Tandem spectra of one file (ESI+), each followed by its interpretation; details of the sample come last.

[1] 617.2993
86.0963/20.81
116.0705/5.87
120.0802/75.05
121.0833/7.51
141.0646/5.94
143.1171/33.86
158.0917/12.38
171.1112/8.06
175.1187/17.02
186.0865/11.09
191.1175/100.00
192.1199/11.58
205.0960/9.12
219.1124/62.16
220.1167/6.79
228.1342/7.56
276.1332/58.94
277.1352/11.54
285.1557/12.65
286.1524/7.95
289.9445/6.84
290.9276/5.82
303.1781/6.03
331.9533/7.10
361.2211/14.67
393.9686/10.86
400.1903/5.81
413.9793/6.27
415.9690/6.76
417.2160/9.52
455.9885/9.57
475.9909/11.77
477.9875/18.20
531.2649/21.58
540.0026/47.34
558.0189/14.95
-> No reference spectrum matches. No formula scored well. Low-mass fragments fit 120.0802 C8H10N+, 116.0705 C5H10NO2+, 86.0963 C5H12N+. Commonly read as 120.0802 (phenylalanine immonium), 86.0963 (leucine or isoleucine immonium), though other structures fit. Elutes at 3.4 min.

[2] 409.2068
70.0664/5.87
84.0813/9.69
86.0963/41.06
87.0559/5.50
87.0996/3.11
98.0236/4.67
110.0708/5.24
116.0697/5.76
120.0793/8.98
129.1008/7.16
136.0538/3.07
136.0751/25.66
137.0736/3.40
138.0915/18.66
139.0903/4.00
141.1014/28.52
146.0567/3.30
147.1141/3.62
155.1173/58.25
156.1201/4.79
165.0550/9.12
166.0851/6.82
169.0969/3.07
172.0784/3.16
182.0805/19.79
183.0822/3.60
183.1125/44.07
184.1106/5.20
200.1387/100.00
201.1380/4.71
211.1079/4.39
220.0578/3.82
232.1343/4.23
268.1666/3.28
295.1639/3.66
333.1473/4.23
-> [M+H]+ of C19H28N4O6; a weak lead is Asn-Leu-Tyr, CC(C)CC(NC(=O)C(N)CC(N)=O)C(=O)NC(Cc1ccc(O)cc1)C(=O)O or something close to it. Confidence 0.52. Elutes at 3.4 min.
Annotated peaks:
  211.1079 = C10H15N2O3+ (C9H14N2O3 lost)
  201.1380 = C13H17N2+
  200.1387 = C9H18N3O2+
  183.1125 = C9H15N2O2+
  182.0805 = C9H12NO3+
  165.0550 = C9H9O3+
  155.1173 = C8H15N2O+
  141.1014 = C7H13N2O+
  138.0915 = C8H12NO+
  136.0751 = C8H10NO+
  116.0697 = C5H10NO2+
  110.0708 = C5H8N3+
  98.0236 = C4H4NO2+
  87.0559 = C3H7N2O+
  86.0963 = C5H12N+
  84.0813 = C5H10N+
Structure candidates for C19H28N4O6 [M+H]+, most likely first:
  Asn-Leu-Tyr, CC(C)CC(NC(=O)C(N)CC(N)=O)C(=O)NC(Cc1ccc(O)cc1)C(=O)O: 0.42
  Asn-Ile-Tyr, CCC(C)C(NC(=O)C(N)CC(N)=O)C(=O)NC(Cc1ccc(O)cc1)C(=O)O: 0.10
  not listed: 0.48

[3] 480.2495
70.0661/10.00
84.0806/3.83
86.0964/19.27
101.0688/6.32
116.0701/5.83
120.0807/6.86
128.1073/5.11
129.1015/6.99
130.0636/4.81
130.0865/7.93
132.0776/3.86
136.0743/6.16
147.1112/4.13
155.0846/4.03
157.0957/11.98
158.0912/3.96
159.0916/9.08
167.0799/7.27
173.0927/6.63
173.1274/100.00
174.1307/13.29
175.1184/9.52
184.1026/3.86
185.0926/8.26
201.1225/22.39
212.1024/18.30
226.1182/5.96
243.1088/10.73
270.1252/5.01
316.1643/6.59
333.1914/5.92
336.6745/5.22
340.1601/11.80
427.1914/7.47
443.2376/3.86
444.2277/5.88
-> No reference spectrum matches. No formula scored well. Low-mass fragments fit 159.0916 C10H11N2+, 130.0865 C6H12NO2+, 128.1073 C7H14NO+, 120.0807 C8H10N+, 116.0701 C5H10NO2+, 86.0964 C5H12N+. Commonly read as 86.0964 (leucine or isoleucine immonium), though other structures fit. Elutes at 3.4 min.

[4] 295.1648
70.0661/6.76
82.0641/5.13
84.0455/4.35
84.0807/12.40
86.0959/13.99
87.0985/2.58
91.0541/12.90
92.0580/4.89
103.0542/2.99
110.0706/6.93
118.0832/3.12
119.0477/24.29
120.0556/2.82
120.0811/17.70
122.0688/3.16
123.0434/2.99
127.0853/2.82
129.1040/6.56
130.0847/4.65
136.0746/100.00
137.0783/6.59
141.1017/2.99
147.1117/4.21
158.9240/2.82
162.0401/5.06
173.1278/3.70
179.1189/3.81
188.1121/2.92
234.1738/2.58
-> Composition C15H23N2O4+; not identified further. A better scan would help confirm this. Elutes at 3.3 min.

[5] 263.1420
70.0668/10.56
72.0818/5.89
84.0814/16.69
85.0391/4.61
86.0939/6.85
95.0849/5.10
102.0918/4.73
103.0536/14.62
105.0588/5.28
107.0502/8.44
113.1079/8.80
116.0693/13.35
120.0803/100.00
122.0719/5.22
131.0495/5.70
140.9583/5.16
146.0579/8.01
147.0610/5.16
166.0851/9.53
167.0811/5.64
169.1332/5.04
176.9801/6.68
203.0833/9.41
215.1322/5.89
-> [M+H]+ of C11H22N2O3S; a weak lead is Leu-met, CSCCC(NC(=O)C(N)CC(C)C)C(=O)O or something close to it. Likely class: Carboxylic acids and derivatives. A better scan would help confirm this. Confidence 0.66. Elutes at 3.3 min.
Annotated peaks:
  169.1332 = C9H17N2O+ (C2H6O2S lost)
  167.0811 = C8H11N2O2+ (C3H12OS lost)
  131.0495 = C9H7O+ (C2H16N2O2S lost)
  120.0803 = C8H10N+ (C3H13NO3S lost)
  113.1079 = C6H13N2+ (C5H10O3S lost)
  103.0536 = C8H7+ (C3H16N2O3S lost)
  102.0918 = C5H12NO+ (C6H11NO2S lost)
  95.0849 = C7H11+ (C4H12N2O3S lost)
  85.0391 = C3H5N2O+ (C8H18O2S lost)
  84.0814 = C5H10N+ (C6H13NO3S lost)
Structure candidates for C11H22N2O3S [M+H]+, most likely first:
  Leu-met, CSCCC(NC(=O)C(N)CC(C)C)C(=O)O: 0.15
  H-Ile-Met-OH, CCC(C)C(N)C(=O)NC(CCSC)C(=O)O: 0.08
  not listed: 0.77

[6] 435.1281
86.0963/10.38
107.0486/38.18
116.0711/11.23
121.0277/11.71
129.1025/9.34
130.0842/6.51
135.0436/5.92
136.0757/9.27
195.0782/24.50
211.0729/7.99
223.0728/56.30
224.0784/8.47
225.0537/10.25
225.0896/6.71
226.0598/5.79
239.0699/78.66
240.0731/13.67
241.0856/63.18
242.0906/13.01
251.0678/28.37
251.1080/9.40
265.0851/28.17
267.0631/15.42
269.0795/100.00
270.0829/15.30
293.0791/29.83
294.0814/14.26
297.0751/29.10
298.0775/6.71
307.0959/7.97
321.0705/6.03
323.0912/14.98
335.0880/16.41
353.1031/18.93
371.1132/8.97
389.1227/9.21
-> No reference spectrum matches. No formula scored well. Low-mass fragments fit 136.0757 C8H10NO+, 129.1025 C6H13N2O+, 116.0711 C5H10NO2+, 86.0963 C5H12N+. Elutes at 3.3 min.

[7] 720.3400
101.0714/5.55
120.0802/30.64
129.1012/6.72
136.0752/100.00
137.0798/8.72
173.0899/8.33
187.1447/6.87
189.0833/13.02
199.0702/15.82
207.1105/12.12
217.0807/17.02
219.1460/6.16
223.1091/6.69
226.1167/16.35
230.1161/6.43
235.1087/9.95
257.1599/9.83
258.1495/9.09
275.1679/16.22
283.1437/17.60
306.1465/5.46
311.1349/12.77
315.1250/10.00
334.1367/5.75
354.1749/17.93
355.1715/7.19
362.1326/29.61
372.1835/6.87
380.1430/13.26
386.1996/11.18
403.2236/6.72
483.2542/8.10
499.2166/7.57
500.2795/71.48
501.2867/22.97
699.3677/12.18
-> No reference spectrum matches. No formula scored well. Low-mass fragments fit 120.0802 C8H10N+, 101.0714 C4H9N2O+. Commonly read as 120.0802 (phenylalanine immonium), though other structures fit. Elutes at 3.5 min.

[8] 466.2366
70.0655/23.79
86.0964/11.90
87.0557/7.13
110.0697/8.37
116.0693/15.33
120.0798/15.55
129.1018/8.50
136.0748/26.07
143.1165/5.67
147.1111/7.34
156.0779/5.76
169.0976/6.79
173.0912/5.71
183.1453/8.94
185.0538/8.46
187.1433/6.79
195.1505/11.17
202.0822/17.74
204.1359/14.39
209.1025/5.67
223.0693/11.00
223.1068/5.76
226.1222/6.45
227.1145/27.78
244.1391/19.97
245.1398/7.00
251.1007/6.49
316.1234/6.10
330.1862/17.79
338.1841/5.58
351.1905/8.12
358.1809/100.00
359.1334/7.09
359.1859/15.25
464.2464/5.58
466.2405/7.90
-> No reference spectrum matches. No formula scored well. Low-mass fragments fit 169.0976 C8H13N2O2+, 129.1018 C6H13N2O+, 87.0557 C3H7N2O+, 86.0964 C5H12N+, 70.0655 C4H8N+. Commonly read as 70.0655 (proline immonium), though other structures fit. Elutes at 3.4 min.

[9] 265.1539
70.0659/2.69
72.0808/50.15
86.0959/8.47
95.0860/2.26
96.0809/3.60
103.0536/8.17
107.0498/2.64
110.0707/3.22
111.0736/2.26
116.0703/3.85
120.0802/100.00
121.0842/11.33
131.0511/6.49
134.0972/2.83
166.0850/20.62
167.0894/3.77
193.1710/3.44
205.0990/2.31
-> C14H21N2O3+; most likely C14H20N2O3 as [M+H]+. No structure assigned. Likely class: Carboxylic acids and derivatives. Confidence 0.98. Elutes at 3.3 min.
Annotated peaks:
  120.0802 = C8H10N+ (C6H11NO3 lost)
  103.0536 = C8H7+ (C6H14N2O3 lost)
  86.0959 = C5H12N+ (C9H9NO3 lost)
  72.0808 = C4H10N+ (C10H11NO3 lost)
Structure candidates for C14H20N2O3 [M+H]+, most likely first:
  Valylphenylalanine, CC(C)C(N)C(=O)NC(Cc1ccccc1)C(=O)O: 0.10
  not listed: 0.90

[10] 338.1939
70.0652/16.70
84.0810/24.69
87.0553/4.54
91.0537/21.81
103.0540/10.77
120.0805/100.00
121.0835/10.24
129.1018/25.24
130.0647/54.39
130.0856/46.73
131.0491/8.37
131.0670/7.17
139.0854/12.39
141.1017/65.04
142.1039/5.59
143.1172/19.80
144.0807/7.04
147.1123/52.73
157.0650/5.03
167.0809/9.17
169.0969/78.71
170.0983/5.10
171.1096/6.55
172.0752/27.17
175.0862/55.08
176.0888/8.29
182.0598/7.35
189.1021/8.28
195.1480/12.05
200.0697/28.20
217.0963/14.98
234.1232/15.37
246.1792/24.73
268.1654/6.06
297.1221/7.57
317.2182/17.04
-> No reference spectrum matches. No formula scored well. Low-mass fragments fit 147.1123 C6H15N2O2+, 144.0807 C10H10N+, 130.0647 C9H8N+, 129.1018 C6H13N2O+, 120.0805 C8H10N+, 103.0540 C8H7+, 91.0537 C7H7+, 84.0810 C5H10N+, 70.0652 C4H8N+. Commonly read as 130.0647 (indole methylene), 120.0805 (phenylalanine immonium), 91.0537 (benzyl or tropylium), though other structures fit. Elutes at 3.3 min.

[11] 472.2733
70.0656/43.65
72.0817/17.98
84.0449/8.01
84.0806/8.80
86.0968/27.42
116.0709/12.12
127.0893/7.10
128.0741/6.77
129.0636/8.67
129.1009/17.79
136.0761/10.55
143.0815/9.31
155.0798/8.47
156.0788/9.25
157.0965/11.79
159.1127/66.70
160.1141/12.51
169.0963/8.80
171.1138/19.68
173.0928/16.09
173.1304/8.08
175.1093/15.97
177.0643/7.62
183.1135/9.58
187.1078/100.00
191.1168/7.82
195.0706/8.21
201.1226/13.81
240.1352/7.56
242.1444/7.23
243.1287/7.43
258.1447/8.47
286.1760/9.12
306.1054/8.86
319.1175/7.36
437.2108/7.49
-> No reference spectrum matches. No formula scored well. Low-mass fragments fit 159.1127 C7H15N2O2+, 143.0815 C6H11N2O2+, 136.0761 C8H10NO+, 116.0709 C5H10NO2+, 86.0968 C5H12N+, 84.0806 C5H10N+, 84.0449 C4H6NO+, 70.0656 C4H8N+. Commonly read as 86.0968 (leucine or isoleucine immonium), 70.0656 (proline immonium), though other structures fit. Elutes at 3.3 min.

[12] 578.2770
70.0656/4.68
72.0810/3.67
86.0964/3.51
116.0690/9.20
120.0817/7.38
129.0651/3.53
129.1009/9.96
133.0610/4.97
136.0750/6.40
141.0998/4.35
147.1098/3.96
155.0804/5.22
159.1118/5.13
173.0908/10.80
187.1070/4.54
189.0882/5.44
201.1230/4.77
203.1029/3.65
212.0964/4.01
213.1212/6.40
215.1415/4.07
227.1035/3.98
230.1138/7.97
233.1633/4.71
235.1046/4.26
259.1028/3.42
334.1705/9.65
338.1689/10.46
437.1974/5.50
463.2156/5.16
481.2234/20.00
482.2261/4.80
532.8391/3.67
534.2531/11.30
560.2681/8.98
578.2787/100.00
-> C25H41N5NaO9+; most likely C25H41N5O9 as [M+Na]+. No structure assigned. Another ion of the same compound would help confirm this. Confidence 0.83. Elutes at 3.4 min.
Annotated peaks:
  578.2787 = precursor
  560.2681 = C25H39N5NaO8+ (H2O lost)
  534.2531 = C23H37N5NaO8+ (C2H4O lost)
  463.2156 = C20H32N4NaO7+ (C5H9NO2 lost)
  338.1689 = C14H25N3NaO5+
  334.1705 = C10H25N5NaO6+
  230.1138 = C9H16N3O4+
  213.1212 = C8H18N2NaO3+
  203.1029 = C8H15N2O4+
  201.1230 = C9H17N2O3+
  189.0882 = C10H14NaO2+
  187.1070 = C8H15N2O3+
  155.0804 = C5H9N5O+•
  141.0998 = C5H14N2NaO+
  136.0750 = C8H10NO+
  133.0610 = C4H9N2O3+
  129.0651 = C5H9N2O2+
  120.0817 = C8H10N+
  86.0964 = C5H12N+
  72.0810 = C4H10N+
  70.0656 = C4H8N+

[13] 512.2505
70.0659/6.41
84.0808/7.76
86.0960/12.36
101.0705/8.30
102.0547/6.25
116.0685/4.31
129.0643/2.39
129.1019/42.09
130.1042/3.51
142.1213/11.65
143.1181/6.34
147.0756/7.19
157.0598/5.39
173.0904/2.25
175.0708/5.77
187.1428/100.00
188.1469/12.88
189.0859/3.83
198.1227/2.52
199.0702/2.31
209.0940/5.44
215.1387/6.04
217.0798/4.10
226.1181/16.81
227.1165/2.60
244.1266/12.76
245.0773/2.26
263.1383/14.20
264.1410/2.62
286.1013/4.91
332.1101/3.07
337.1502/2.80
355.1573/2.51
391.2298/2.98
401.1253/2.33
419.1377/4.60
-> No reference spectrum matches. Tentative formulas, best first: C26H34N5O6+, score 0.10. Low-mass fragments fit 143.1181 C7H15N2O+, 129.1019 C6H13N2O+, 102.0547 C4H8NO2+, 101.0705 C4H9N2O+, 86.0960 C5H12N+, 84.0808 C5H10N+. Elutes at 3.4 min.

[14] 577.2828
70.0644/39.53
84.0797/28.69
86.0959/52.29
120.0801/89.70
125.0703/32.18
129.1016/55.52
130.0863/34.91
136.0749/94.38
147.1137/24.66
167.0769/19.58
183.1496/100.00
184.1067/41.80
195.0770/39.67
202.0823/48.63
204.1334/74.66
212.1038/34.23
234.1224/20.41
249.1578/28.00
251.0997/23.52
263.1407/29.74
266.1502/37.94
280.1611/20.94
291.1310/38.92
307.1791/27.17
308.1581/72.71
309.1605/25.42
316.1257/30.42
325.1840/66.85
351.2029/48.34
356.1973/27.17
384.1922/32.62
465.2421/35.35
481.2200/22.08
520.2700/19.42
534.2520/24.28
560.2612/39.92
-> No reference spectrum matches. No formula scored well. Low-mass fragments fit 130.0863 C6H12NO2+, 120.0801 C8H10N+, 86.0959 C5H12N+. Commonly read as 120.0801 (phenylalanine immonium), 86.0959 (leucine or isoleucine immonium), though other structures fit. Elutes at 3.5 min.

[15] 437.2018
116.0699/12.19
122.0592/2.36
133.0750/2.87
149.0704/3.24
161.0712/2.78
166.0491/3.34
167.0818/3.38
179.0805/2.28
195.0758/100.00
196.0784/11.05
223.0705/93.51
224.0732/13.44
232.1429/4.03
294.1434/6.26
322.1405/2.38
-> Tentative composition C20H29N4O7+. Confidence 0.58. Elutes at 3.3 min.
Annotated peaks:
  223.0705 = C10H11N2O4+
  195.0758 = C9H11N2O3+
  116.0699 = C5H10NO2+

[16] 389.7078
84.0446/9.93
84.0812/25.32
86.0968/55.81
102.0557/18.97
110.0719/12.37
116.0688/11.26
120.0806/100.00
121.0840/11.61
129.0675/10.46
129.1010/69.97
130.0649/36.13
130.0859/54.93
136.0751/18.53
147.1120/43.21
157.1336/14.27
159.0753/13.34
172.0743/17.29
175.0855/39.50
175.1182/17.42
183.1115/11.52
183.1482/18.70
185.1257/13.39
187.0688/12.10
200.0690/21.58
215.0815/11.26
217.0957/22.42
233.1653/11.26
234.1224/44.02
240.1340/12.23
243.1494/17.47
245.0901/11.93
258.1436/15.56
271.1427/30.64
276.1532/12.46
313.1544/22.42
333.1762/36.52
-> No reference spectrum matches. No formula scored well. Low-mass fragments fit 157.1336 C8H17N2O+, 130.0859 C6H12NO2+, 130.0649 C9H8N+, 120.0806 C8H10N+, 86.0968 C5H12N+, 84.0812 C5H10N+, 84.0446 C4H6NO+. Commonly read as 130.0649 (indole methylene), 120.0806 (phenylalanine immonium), 86.0968 (leucine or isoleucine immonium), though other structures fit. Elutes at 3.4 min.

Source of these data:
Source: Acinonyx jubatus
MS platform: maXis
Method: C18 positive ESI maXis
Health: unhealthy
Material: feces
Time: Day 2
Title: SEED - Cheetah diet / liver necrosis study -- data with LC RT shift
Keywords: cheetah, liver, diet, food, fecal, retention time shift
